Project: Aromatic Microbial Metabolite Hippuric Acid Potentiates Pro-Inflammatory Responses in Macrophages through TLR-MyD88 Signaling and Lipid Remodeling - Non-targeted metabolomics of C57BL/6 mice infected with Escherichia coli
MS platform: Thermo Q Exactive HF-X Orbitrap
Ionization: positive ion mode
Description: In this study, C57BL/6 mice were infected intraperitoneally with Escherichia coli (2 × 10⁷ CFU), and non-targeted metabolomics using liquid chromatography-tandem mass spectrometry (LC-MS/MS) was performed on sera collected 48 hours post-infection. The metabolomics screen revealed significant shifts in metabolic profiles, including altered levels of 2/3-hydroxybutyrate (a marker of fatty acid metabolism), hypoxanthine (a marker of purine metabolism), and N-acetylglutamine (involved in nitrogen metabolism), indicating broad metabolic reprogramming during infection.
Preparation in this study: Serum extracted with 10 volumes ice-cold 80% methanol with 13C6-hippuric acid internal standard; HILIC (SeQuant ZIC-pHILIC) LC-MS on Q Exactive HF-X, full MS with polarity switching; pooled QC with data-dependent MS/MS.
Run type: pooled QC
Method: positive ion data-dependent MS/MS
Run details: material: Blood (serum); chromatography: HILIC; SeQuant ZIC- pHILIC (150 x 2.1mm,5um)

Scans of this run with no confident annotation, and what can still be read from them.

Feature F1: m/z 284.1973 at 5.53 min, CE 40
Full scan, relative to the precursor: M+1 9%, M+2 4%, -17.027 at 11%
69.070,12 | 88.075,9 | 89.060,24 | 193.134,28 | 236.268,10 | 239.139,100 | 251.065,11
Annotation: Tentative composition C14H26N3O3+. Estimated probability 0.57.
Peaks:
69.070 C5H9+
88.075 C4H10NO+ (C10H16N2O2 lost)
193.134 C11H17N2O+ (C3H9NO2 lost)
239.139 C12H19N2O3+ (C2H7N lost)

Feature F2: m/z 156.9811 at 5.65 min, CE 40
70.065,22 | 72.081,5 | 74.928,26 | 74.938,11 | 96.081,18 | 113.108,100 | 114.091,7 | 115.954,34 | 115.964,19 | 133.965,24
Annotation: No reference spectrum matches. No formula scored well. The spectrum may be mixed.

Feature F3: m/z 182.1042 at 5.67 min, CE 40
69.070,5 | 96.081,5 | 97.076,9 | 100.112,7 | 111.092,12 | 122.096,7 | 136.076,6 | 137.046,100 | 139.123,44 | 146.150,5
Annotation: Ion C7H12N5O+, likely [M+H]+ of C7H11N5O; structure open. Estimated probability 0.76.
Peaks:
97.076 C5H9N2+ (C2H3N3O lost)
111.092 C6H11N2+ (CHN3O lost)
137.046 C5H5N4O+ (C2H7N lost)

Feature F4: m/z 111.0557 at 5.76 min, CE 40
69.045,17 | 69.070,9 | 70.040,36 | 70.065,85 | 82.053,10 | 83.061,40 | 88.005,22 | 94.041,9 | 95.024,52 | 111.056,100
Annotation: Ion C5H7N2O+, likely [M+H]+ of C5H6N2O; structure open. The spectrum may be mixed.

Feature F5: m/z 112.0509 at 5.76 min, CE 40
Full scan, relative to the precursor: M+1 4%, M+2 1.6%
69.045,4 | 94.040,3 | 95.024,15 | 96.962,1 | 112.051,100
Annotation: Tentatively Cytosine, N=c1ccnc(O)[nH]1 (C4H5N3O, [M+H]+). Likely class: Diazines. Estimated probability 0.60.
Peaks:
69.045 C3H5N2+ (HNCO lost)
94.040 C4H4N3+ (H2O lost)
95.024 C4H3N2O+ (NH3 lost)
112.051 C4H6N3O+ (precursor)
Chance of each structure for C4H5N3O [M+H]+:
Cytosine, N=c1ccnc(O)[nH]1 0.60
something else 0.40

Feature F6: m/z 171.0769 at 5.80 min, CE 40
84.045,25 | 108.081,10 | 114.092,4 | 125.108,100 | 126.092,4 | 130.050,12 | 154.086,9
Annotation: Tentative composition C7H11N2O3+. The spectrum may be mixed.

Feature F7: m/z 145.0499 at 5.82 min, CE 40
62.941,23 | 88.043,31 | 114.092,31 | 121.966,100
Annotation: Ion formula C6H9O4+; adduct and structure open. Possibly formed in the source. The spectrum may be mixed.

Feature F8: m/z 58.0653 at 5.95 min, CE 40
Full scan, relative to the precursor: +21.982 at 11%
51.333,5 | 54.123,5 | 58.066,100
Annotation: Ion formula C3H8N+; adduct and structure open. This scan alone may not settle the call.

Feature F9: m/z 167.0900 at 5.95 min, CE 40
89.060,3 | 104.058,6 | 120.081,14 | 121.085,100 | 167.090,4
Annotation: Ion formula C9H12NO2+; adduct and structure open. The selected precursor is its M+1 isotope peak.

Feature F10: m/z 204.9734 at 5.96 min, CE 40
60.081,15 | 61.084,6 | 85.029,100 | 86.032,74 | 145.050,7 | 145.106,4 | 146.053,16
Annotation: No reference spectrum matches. No formula scored well. The spectrum may be mixed.

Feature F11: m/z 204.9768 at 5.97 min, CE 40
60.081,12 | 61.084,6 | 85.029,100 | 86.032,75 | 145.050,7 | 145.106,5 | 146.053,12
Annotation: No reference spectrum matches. No formula scored well. The spectrum may be mixed.

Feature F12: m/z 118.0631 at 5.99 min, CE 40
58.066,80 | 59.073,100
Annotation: Ion formula C6H9NNa+; adduct and structure open. Another ion of the same compound would help confirm this. The spectrum may be mixed.

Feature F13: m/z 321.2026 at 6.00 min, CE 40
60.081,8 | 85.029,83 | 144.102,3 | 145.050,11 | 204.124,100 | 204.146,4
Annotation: Tentative composition C14H29N2O6+. Estimated probability 0.67.
Peaks:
60.081 C3H10N+
85.029 C4H5O2+
145.050 C6H9O4+ (C8H20N2O2 lost)
204.124 C9H18NO4+ (C5H11NO2 lost)

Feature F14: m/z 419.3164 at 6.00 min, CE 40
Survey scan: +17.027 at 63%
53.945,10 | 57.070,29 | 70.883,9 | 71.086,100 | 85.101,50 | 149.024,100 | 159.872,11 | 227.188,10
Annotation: Ion C26H43O4+, likely [M+H]+ of C26H42O4; structure open. Estimated probability 0.97.
Peaks:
57.070 C4H9+
71.086 C5H11+
85.101 C6H13+
149.024 C8H5O3+
Chance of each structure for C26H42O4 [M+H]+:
Diisononyl phthalate, CC(C)CCCCCCOC(=O)c1ccccc1C(=O)OCCCCCCC(C)C 0.30
Bis(3,5,5-trimethylhexyl) phthalate, CC(CCOC(=O)c1ccccc1C(=O)OCCC(C)CC(C)(C)C)CC(C)(C)C 0.05
bis(2,4-dimethylheptyl) benzene-1,2-dicarboxylate, CCCC(C)CC(C)COC(=O)c1ccccc1C(=O)OCC(C)CC(C)CCC 0.03
something else 0.62

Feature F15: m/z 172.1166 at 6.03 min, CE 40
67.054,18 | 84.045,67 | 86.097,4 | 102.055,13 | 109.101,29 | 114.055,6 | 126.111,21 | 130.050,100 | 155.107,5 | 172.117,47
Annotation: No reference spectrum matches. No formula scored well. Low-mass fragments fit 109.101 C8H13+, 67.054 C5H7+. The spectrum may be mixed.
